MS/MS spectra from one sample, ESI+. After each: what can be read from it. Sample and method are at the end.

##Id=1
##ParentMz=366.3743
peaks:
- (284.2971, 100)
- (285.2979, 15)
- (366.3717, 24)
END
[M+H]+ of C24H47NO; probably N-cyclohexyloctadecanamide, CCCCCCCCCCCCCCCCCC(=O)NC1CCCCC1 or a near isomer. Class: Fatty Acyls. (p = 0.78). tR 8.8 min.
Fragment ions: 366.3717 = C24H48NO+ precursor; 284.2971 = C18H38NO+ (C6H10 lost)
Ranked candidates for C24H47NO [M+H]+: N-cyclohexyloctadecanamide, CCCCCCCCCCCCCCCCCC(=O)NC1CCCCC1 78%; something else 22%

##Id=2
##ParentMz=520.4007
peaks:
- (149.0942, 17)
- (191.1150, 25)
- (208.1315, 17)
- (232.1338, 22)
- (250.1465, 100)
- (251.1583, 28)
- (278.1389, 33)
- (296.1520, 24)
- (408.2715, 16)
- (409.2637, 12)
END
No confident formula. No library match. tR 8.8 min.

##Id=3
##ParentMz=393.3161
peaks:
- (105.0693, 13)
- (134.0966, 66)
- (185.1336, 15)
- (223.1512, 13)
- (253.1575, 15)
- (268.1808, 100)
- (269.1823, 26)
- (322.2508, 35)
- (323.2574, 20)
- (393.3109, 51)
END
By mass alone: 134.0966 C9H12N+. No confident formula. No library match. tR 9.0 min.

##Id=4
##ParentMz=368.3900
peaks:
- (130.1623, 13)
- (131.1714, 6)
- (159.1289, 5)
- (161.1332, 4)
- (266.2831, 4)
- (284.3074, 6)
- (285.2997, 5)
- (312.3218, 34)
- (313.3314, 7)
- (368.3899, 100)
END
Tentative composition C24H50NO+. This scan alone may not settle the call. tR 9.3 min.

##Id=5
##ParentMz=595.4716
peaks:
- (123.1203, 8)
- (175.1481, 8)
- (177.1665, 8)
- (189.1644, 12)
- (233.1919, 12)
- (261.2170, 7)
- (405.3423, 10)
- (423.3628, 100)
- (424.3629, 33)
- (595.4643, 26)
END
No confident formula. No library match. tR 9.3 min.

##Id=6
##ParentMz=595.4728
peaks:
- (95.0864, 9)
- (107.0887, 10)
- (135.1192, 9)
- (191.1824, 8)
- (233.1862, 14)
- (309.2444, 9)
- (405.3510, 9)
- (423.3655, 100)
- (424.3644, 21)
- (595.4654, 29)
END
By mass alone: 95.0864 C7H11+. No confident formula. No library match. tR 9.3 min.

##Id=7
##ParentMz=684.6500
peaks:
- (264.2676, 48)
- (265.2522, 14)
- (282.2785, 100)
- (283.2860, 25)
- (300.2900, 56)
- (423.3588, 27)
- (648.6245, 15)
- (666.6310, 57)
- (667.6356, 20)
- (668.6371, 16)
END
Tentatively the lipid Cer 42:0;O4 (C42H85NO5, [M+H]+). (p = 0.50). tR 9.4 min.
Fragment ions: 648.6245 = C42H82NO3+ (2 H2O lost); 300.2900 = C18H38NO2+; 282.2785 = C18H36NO+; 265.2522 = C18H33O+; 264.2676 = C18H34N+

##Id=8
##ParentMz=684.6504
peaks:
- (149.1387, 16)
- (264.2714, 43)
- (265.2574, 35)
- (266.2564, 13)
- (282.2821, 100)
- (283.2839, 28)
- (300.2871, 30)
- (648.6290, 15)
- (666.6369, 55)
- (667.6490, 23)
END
Composition C42H86NO5+; not identified further. This scan alone may not settle the call. Some main peaks are unassigned, so the spectrum may be mixed. tR 9.4 min.

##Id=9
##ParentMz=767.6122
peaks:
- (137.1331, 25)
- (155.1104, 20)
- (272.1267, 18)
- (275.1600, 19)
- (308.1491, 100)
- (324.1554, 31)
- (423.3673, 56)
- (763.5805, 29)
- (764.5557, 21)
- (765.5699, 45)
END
By mass alone: 137.1331 C10H17+. No confident formula. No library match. tR 9.4 min.

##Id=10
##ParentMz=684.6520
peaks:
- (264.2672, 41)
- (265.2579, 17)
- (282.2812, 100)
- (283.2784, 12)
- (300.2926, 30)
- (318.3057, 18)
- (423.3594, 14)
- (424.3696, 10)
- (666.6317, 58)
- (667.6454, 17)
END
Tentatively the lipid Cer 42:0;O4 (C42H85NO5, [M+H]+). tR 9.5 min.

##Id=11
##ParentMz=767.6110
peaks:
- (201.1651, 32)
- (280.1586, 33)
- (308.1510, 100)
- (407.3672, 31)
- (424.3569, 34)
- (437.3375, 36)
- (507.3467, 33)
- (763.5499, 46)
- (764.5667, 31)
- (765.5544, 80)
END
No confident formula. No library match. tR 9.5 min.

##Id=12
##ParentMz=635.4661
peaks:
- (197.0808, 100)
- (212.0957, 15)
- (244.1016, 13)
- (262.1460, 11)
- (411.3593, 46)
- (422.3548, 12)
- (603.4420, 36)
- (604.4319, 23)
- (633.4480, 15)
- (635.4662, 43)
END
Neutral losses: CH4O to 603.4420. No confident formula. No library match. tR 9.5 min.

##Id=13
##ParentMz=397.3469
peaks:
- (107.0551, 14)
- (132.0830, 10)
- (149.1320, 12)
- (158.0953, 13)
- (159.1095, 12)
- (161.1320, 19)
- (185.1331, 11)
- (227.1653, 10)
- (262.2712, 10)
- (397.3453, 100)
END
Tentative composition C28H45O+. tR 9.5 min.

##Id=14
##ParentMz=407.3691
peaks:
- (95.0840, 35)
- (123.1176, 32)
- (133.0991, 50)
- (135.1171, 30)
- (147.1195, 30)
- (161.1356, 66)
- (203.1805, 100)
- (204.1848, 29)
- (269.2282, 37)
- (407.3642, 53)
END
Tentative composition C30H47+. This scan alone may not settle the call. Some main peaks are unassigned, so the spectrum may be mixed. tR 9.6 min.

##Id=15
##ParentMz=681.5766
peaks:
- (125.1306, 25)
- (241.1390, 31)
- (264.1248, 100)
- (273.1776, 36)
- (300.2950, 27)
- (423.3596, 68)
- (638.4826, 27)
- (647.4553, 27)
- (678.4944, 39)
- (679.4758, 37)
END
Tentative composition C40H77N2O6+. This scan alone may not settle the call. tR 9.6 min.

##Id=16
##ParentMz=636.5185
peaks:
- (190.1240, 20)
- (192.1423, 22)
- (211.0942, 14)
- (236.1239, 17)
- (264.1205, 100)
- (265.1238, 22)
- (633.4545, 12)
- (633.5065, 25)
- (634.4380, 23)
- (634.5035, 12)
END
Tentative composition C38H70NO6+. tR 9.6 min.

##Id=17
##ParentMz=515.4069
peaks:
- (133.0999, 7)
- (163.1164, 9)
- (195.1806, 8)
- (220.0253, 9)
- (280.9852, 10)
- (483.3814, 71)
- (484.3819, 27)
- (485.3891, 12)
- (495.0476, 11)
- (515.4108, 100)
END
Likely COC(C)(C)CCCC(C)(O)C1CCC2(C)C1C(O)CC1C3(C)CCC(O)C(C)(C)C3CCC12C (C31H56O4, [M+Na]+). tR 9.6 min.

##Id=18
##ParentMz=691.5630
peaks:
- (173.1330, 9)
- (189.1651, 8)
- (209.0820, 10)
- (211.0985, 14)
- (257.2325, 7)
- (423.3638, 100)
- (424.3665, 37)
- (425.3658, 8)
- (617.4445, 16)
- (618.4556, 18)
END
Tentative composition C44H76NaO4+. (p = 0.58). tR 9.7 min.
Fragment ions: 423.3638 = C30H47O+; 209.0820 = C11H13O4+; 189.1651 = C14H21+; 173.1330 = C13H17+
Ranked candidates for C44H76O4 [M+Na]+: CCCCCCCCCCCCCC(=O)OC1CCC2(C)C(CCC3(C)C2CCC2C4C(C)C(CO)=CCC4(C)C(O)CC23C)C1(C)C 8%; CCCCCCCCCCCCCC(=O)OC1CCC2(C)C(CCC3(C)C2CCC2C4C(C)C(C)=CC(O)C4(C)C(O)CC23C)C1(C)C 4%; CCCCCCCCCCCCCC(=O)OC1CCC2(C)C(CCC3(C)C2CCC2C4C(C)C5(C)OC5CC4(C)C(O)CC23C)C1(C)C 4%; something else 84%

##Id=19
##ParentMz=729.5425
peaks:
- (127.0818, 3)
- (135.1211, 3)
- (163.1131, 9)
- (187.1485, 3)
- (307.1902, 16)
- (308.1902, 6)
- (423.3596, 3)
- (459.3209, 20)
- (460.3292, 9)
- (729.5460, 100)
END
By mass alone: 163.1131 C11H15O+. No confident formula. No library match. tR 9.8 min.

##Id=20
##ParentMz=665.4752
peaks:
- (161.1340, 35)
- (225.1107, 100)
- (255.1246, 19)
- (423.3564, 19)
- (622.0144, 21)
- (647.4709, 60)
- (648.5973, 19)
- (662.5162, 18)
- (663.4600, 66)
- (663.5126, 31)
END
No confident formula. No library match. tR 9.8 min.

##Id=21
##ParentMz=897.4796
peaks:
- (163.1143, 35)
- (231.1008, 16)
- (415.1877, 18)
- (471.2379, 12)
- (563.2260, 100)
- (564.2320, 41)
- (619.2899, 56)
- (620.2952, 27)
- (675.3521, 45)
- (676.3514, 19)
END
Tentative composition C53H69O12+. (p = 0.57). tR 9.8 min.
Fragment ions: 675.3521 = C40H51O9+; 619.2899 = C36H43O9+; 563.2260 = C32H35O9+; 471.2379 = C27H35O7+; 415.1877 = C27H27O4+; 231.1008 = C14H15O3+
Ranked candidates for C53H68O12 [M+H]+: CC(C)(C)c1cc(CCC(=O)OCC(COC(=O)CCc2ccc(O)cc2)(COC(=O)CCc2ccc(O)cc2)COC(=O)CCc2cc(C(C)(C)C)c(O)c(C(C)(C)C)c2)ccc1O (in silico) 14%; something else 86%

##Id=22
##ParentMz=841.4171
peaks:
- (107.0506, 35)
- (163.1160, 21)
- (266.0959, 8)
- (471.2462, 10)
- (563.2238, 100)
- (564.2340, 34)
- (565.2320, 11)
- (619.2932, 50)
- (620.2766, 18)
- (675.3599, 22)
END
Tentatively CC(C)(C)c1cc(CCC(=O)OCC(COC(=O)CCc2ccc(O)cc2)(COC(=O)CCc2ccc(O)cc2)COC(=O)CCc2ccc(O)cc2)cc(C(C)(C)C)c1O (C49H60O12, [M+H]+). Class: Carboxylic acids and derivatives. (p = 0.59). tR 9.8 min.
Fragment ions: 620.2766 = C39H40O7+•; 619.2932 = C36H43O9+; 565.2320 = C28H37O12+; 564.2340 = C32H36O9+•; 563.2238 = C32H35O9+; 471.2462 = C20H39O12+
Ranked candidates for C49H60O12 [M+H]+: CC(C)(C)c1cc(CCC(=O)OCC(COC(=O)CCc2ccc(O)cc2)(COC(=O)CCc2ccc(O)cc2)COC(=O)CCc2ccc(O)cc2)cc(C(C)(C)C)c1O 59%; something else 41%

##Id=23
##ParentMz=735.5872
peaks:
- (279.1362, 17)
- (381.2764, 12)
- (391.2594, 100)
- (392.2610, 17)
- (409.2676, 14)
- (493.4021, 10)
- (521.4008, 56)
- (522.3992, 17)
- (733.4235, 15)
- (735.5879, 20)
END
Tentative composition C43H79N2O7+. (p = 0.58). tR 9.8 min.
Fragment ions: 735.5879 = C43H79N2O7+ precursor; 522.3992 = C30H54N2O5+•; 493.4021 = C29H53N2O4+; 409.2676 = C22H37N2O5+; 391.2594 = C22H35N2O4+

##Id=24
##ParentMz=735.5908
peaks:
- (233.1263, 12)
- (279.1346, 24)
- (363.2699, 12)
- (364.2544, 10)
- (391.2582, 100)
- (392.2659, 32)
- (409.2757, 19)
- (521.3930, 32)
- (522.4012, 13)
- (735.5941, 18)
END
Tentative composition C43H79N2O7+. (p = 0.59). tR 9.8 min.
Fragment ions: 735.5941 = C43H79N2O7+ precursor; 522.4012 = C30H54N2O5+•; 521.3930 = C30H53N2O5+; 392.2659 = C19H38NO7+; 391.2582 = C22H35N2O4+; 363.2699 = C26H35O+; 279.1346 = C14H19N2O4+

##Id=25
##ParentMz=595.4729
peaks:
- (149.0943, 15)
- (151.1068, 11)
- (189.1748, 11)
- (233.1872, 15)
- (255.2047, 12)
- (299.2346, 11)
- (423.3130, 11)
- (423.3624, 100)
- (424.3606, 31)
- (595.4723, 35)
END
By mass alone: 151.1068 C5H15N2O3+. No confident formula. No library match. tR 9.8 min.

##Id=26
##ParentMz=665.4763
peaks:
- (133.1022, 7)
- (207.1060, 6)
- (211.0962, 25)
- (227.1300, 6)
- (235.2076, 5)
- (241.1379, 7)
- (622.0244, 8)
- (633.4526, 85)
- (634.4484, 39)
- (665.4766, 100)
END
Neutral losses: CH4O to 633.4526. By mass alone: 133.1022 C10H13+. No confident formula. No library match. tR 9.9 min.

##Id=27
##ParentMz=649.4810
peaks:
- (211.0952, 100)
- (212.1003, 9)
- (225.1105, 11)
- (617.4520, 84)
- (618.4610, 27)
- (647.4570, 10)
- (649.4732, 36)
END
Likely formula C40H66O5 ([M+Na]+, ion C40H66NaO5+). Class: Prenol lipids. (p = 0.86). tR 9.9 min.
Fragment ions: 649.4732 = C40H66NaO5+ precursor; 618.4610 = C39H63NaO4+•; 617.4520 = C39H62NaO4+ (CH4O lost)

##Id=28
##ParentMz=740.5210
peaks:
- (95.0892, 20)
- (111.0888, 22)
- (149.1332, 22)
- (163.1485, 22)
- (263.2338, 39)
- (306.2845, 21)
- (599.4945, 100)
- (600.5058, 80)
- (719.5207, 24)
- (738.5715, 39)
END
Probably PE 36:4, C41H74NO8P, as [M+H]+. (p = 0.75). tR 10.1 min.
Fragment ions: 163.1485 = C12H19+; 149.1332 = C11H17+

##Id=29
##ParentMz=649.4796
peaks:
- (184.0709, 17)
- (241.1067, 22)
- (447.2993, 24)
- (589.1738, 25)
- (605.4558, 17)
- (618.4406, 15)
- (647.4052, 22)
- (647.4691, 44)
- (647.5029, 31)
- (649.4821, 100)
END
Neutral losses: CH5N to 618.4406. No confident formula. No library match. tR 10.1 min.

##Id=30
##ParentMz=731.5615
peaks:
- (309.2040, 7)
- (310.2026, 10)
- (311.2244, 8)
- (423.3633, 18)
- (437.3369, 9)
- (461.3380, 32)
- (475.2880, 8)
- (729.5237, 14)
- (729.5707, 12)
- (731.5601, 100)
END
No confident formula. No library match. tR 10.1 min.

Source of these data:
Species: Trachymyrmex septentrionalis fungus garden (with Leucoagaricus fungus)
Mass spectrometer: maXis
Study design: Fungus gardens of the ant Trachymyrmex septentrionalis were collected from colonies at several sites and extracted with dichloromethane-methanol. The study is a survey of fungus garden chemistry by LC-MS/MS, with solvent blanks and standard mixes as controls.
Method: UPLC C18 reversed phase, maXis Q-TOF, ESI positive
Extract: dichloromethane-methanol 2:1
Setting: North Carolina (colony collection site)
Health: healthy
Material: fungus garden
Latitude and longitude as deposited: 34.68 N, 78.60 W
Study: Fungus-growing T. septentrionalis Gardens Extracts LC-MS/MS
Accession: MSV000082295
